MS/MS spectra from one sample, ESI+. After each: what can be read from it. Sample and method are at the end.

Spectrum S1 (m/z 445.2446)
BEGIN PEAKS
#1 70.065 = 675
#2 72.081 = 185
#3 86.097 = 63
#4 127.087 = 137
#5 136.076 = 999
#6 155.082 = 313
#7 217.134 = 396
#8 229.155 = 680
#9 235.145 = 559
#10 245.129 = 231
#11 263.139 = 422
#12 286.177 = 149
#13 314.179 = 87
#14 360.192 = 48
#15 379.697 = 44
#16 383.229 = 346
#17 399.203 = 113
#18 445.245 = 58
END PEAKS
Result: Precursor loses C2H6O to 399.203. By mass alone: 86.097 C5H12N+, 72.081 C4H10N+, 70.065 C4H8N+. Commonly read as 70.065 (proline immonium), though other structures fit. Retention time: 6.6 min.

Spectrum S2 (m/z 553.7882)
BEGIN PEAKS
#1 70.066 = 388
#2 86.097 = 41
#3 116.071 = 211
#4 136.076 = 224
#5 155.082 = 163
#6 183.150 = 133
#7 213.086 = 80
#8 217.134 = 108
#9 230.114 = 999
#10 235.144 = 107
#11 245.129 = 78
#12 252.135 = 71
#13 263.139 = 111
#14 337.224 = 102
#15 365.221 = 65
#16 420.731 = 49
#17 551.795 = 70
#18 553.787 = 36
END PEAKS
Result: By mass alone: 116.071 C5H10NO2+, 70.066 C4H8N+. Commonly read as 70.066 (proline immonium), though other structures fit. Retention time: 6.3 min.

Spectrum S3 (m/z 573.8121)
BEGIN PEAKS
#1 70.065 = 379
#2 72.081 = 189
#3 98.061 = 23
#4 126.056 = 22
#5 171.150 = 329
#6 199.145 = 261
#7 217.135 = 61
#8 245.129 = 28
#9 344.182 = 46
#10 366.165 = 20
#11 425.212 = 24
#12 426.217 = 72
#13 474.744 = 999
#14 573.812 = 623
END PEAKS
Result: By mass alone: 72.081 C4H10N+, 70.065 C4H8N+. Commonly read as 70.065 (proline immonium), though other structures fit. Retention time: 6.7 min.

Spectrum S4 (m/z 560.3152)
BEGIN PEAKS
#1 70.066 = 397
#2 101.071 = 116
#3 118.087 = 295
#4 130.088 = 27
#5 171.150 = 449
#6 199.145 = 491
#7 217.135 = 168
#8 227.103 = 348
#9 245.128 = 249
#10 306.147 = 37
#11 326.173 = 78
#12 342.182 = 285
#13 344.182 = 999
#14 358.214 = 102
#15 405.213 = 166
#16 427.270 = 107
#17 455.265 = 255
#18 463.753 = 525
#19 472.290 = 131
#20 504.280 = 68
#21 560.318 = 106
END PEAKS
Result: By mass alone: 118.087 C5H12NO2+, 101.071 C4H9N2O+, 70.066 C4H8N+. Commonly read as 70.066 (proline immonium), though other structures fit. Retention time: 6.8 min.

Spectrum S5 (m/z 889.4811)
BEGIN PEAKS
#1 70.065 = 91 C4H8N+
#2 155.082 = 98 C7H11N2O2+
#3 217.134 = 269 C13H17N2O+
#4 229.155 = 751 C11H21N2O3+
#5 235.145 = 110 C13H19N2O2+
#6 245.129 = 216
#7 252.134 = 53 C12H18N3O3+
#8 263.139 = 206
#9 286.177 = 320
#10 337.223 = 55
#11 360.192 = 89
#12 383.229 = 993
#13 399.203 = 62
#14 408.192 = 24
#15 627.351 = 71
#16 889.480 = 999 precursor
END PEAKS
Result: Tentatively CCC(C)C(NC(=O)C1CCCN1C(=O)CNC(=O)C1CCCN1C(=O)C(Cc1ccccc1)NC(=O)C1CCCN1C(=O)C(Cc1ccc(O)cc1)NC(=O)C(N)C(C)C)C(=O)O or a related isomer (C46H64N8O10, [M+H]+). Likely class: Carboxylic acids and derivatives. (p = 0.51). Retention time: 6.6 min.
Candidates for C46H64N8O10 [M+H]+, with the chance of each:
  CCC(C)C(NC(=O)C1CCCN1C(=O)CNC(=O)C1CCCN1C(=O)C(Cc1ccccc1)NC(=O)C1CCCN1C(=O)C(Cc1ccc(O)cc1)NC(=O)C(N)C(C)C)C(=O)O 38%
  something else 62%

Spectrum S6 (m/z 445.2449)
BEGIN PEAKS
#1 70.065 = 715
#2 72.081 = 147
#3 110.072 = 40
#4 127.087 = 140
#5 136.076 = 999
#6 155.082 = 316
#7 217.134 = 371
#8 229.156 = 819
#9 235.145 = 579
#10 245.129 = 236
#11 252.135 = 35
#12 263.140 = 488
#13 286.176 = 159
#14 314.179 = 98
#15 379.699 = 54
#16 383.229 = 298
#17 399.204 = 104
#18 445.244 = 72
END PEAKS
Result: Formula candidates: C23H33N4O5+, score 0.12. Precursor loses C2H6O to 399.204. By mass alone: 72.081 C4H10N+, 70.065 C4H8N+. Commonly read as 70.065 (proline immonium), though other structures fit. Retention time: 6.6 min.

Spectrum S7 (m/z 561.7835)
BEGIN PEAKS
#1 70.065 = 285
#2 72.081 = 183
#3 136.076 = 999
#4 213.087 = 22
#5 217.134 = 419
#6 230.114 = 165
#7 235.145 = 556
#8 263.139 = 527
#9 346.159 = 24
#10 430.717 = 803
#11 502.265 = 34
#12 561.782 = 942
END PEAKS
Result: By mass alone: 72.081 C4H10N+, 70.065 C4H8N+. Commonly read as 70.065 (proline immonium), though other structures fit. Retention time: 6.2 min.

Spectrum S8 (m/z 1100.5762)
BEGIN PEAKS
#1 183.150 = 17
#2 217.134 = 55 C13H17N2O+
#3 230.114 = 146
#4 235.145 = 18
#5 245.129 = 70
#6 252.134 = 25
#7 263.140 = 59 C14H19N2O3+
#8 337.224 = 208
#9 360.192 = 75
#10 365.219 = 439
#11 399.203 = 49
#12 440.251 = 57
#13 462.273 = 17
#14 479.265 = 19
#15 507.260 = 25
#16 577.299 = 51
#17 581.346 = 22
#18 594.325 = 757
#19 595.328 = 245
#20 604.313 = 19
#21 609.340 = 136
#22 627.349 = 15
#23 741.394 = 21
#24 838.445 = 139
#25 871.470 = 55
#26 1100.578 = 999 precursor
END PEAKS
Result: Composition C55H78N11O13+; not identified further. Likely class: Carboxylic acids and derivatives. (p = 0.98). Retention time: 6.2 min.

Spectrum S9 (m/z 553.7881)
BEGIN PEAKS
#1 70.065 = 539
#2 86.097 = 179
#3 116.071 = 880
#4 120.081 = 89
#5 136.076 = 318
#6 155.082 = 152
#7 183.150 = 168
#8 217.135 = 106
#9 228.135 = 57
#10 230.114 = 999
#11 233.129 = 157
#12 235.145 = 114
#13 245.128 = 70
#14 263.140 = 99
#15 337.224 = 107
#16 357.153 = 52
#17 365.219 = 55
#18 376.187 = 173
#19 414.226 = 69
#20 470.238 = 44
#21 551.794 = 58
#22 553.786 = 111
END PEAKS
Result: By mass alone: 116.071 C5H10NO2+, 86.097 C5H12N+, 70.065 C4H8N+. Commonly read as 86.097 (leucine or isoleucine immonium), 70.065 (proline immonium), though other structures fit. Retention time: 6.2 min.

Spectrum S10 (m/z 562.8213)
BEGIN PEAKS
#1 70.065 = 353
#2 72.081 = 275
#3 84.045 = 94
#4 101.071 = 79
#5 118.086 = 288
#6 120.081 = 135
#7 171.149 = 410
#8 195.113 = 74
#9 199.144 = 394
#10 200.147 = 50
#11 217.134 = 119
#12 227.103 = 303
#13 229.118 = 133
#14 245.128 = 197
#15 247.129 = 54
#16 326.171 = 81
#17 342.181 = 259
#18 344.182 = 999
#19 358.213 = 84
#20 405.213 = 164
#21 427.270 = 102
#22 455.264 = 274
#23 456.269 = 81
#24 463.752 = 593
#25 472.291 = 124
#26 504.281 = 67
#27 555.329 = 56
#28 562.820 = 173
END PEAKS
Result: By mass alone: 118.086 C5H12NO2+, 101.071 C4H9N2O+, 72.081 C4H10N+, 70.065 C4H8N+. Commonly read as 70.065 (proline immonium), though other structures fit. Retention time: 6.7 min.

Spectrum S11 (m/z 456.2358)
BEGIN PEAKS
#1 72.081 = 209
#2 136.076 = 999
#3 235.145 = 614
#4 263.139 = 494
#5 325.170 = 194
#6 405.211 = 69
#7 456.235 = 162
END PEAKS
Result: Formula candidates: C19H39NO9P+, score 0.37. By mass alone: 72.081 C4H10N+. Retention time: 6.7 min.

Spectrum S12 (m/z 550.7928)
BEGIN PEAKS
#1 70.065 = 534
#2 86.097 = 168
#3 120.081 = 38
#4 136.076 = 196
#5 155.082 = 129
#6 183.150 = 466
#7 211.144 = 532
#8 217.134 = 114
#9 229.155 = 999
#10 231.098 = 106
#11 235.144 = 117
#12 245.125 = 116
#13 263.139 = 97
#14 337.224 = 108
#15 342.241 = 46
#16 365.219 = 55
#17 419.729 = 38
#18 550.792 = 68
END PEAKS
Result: By mass alone: 86.097 C5H12N+, 70.065 C4H8N+. Commonly read as 86.097 (leucine or isoleucine immonium), 70.065 (proline immonium), though other structures fit. Retention time: 6.5 min.

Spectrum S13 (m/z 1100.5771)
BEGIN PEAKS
#1 70.065 = 17
#2 183.150 = 18
#3 217.135 = 52 C13H17N2O+
#4 230.114 = 158
#5 245.129 = 77
#6 252.134 = 29
#7 263.140 = 65
#8 337.224 = 232
#9 360.192 = 87
#10 365.218 = 498
#11 399.203 = 56
#12 440.251 = 65
#13 462.273 = 20
#14 464.287 = 17
#15 479.266 = 19
#16 507.260 = 27
#17 577.300 = 56
#18 581.344 = 26
#19 594.325 = 788
#20 604.314 = 22
#21 609.340 = 134
#22 627.348 = 17
#23 741.393 = 23
#24 838.445 = 133
#25 871.470 = 54
#26 1100.577 = 999 precursor
END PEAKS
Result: Composition C55H78N11O13+; not identified further. Likely class: Carboxylic acids and derivatives. (p = 0.98). Retention time: 6.2 min.

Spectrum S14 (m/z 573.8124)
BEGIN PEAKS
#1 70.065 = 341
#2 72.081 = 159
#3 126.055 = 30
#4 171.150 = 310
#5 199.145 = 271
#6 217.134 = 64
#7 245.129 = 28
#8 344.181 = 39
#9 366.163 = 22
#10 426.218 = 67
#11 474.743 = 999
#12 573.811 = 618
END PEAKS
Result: By mass alone: 72.081 C4H10N+, 70.065 C4H8N+. Commonly read as 70.065 (proline immonium), though other structures fit. Retention time: 6.7 min.

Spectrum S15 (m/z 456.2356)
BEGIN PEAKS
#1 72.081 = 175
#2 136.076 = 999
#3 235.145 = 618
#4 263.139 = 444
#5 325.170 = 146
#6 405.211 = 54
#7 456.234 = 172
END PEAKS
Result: Formula candidates: C19H39NO9P+, score 0.38. By mass alone: 72.081 C4H10N+. Retention time: 6.6 min.

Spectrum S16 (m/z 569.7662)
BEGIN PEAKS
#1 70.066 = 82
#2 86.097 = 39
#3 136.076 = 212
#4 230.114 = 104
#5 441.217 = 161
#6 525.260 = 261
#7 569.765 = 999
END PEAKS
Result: By mass alone: 86.097 C5H12N+, 70.066 C4H8N+. Commonly read as 70.066 (proline immonium), though other structures fit. Retention time: 6.2 min.

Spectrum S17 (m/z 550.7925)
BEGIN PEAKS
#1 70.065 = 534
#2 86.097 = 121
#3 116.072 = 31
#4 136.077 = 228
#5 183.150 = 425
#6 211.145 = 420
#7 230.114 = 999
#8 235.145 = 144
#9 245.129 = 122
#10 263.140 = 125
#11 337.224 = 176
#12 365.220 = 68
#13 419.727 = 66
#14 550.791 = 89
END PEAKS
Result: By mass alone: 86.097 C5H12N+, 70.065 C4H8N+. Commonly read as 70.065 (proline immonium), though other structures fit. Retention time: 6.4 min.

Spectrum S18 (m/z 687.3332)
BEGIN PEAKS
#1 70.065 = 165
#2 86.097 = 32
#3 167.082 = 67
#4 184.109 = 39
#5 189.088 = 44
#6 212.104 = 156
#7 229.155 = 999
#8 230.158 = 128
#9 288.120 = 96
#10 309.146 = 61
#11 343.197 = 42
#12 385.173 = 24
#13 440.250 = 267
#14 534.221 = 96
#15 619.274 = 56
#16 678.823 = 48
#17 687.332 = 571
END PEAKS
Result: By mass alone: 70.065 C4H8N+. Commonly read as 70.065 (proline immonium), though other structures fit. Retention time: 6.3 min.

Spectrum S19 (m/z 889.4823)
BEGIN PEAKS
#1 70.065 = 77 C4H8N+
#2 136.076 = 39
#3 155.082 = 90 C7H11N2O2+
#4 217.134 = 206 C13H17N2O+
#5 229.155 = 627 C11H21N2O3+
#6 235.145 = 97 C13H19N2O2+
#7 245.129 = 190
#8 252.135 = 40
#9 261.124 = 21
#10 263.139 = 181 C14H19N2O3+
#11 270.146 = 29
#12 286.176 = 263
#13 337.224 = 51
#14 360.192 = 80
#15 365.218 = 31
#16 383.229 = 999
#17 399.203 = 58
#18 408.192 = 22
#19 530.297 = 46
#20 627.350 = 61
#21 889.481 = 818 precursor
END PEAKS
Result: Tentatively CCC(C)C(NC(=O)C1CCCN1C(=O)CNC(=O)C1CCCN1C(=O)C(Cc1ccccc1)NC(=O)C1CCCN1C(=O)C(Cc1ccc(O)cc1)NC(=O)C(N)C(C)C)C(=O)O or a related isomer (C46H64N8O10, [M+H]+). (p = 0.51). Retention time: 6.6 min.
Candidates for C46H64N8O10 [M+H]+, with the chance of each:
  CCC(C)C(NC(=O)C1CCCN1C(=O)CNC(=O)C1CCCN1C(=O)C(Cc1ccccc1)NC(=O)C1CCCN1C(=O)C(Cc1ccc(O)cc1)NC(=O)C(N)C(C)C)C(=O)O 37%
  CCC(C)C(NC(=O)C1CCCN1C(=O)CNC(=O)C1CCCN1C(=O)C(Cc1ccccc1)NC(=O)C1CCCN1C(=O)C(NC(=O)C(N)Cc1ccc(O)cc1)C(C)C)C(=O)O (in silico) 3%
  something else 60%

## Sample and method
Organism or sample type: Burkholderia cenocepacia
Instrument: impact II
Medium: LB
Strain: J2315
Time: 24 h
Treatment: vehicle (DMSO)
Extract: C18 solid-phase extraction
Title: Burkholderia trimethoprim SCFM2vsLB
